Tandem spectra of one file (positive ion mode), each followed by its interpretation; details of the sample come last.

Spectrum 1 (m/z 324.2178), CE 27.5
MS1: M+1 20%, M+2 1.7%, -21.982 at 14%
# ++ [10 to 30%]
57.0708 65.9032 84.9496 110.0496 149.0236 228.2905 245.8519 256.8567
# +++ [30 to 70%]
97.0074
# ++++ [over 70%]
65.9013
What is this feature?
Best ion formula, uncertain: C18H30NO4+. This scan alone may not settle the call. Much of the strong signal is not assigned to this ion. Observed at 2016 s.

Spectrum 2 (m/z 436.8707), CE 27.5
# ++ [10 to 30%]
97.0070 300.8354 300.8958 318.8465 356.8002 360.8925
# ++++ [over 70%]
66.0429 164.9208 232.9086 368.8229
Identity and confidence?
Likely inorganic or metal-containing ion. The spectrum may be mixed. Observed at 2017 s.

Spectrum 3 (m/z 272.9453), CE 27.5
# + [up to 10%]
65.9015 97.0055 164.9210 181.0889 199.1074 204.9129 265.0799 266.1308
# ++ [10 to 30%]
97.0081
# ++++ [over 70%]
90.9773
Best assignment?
Likely inorganic or metal-containing ion. The spectrum may be mixed. Observed at 2018 s.

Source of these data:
Organism: Homo sapiens
Mass spectrometer: Thermo Q Exactive Orbitrap
Study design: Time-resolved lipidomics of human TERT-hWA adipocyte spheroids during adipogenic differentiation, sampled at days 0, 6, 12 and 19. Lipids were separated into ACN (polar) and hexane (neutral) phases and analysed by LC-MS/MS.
Extract: ACN phase
Method: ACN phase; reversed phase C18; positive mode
Material: Adipocyte spheroids
Time: day 19
Strain: TERT-hWA
Treatment: adipogenic differentiation cocktail
Study: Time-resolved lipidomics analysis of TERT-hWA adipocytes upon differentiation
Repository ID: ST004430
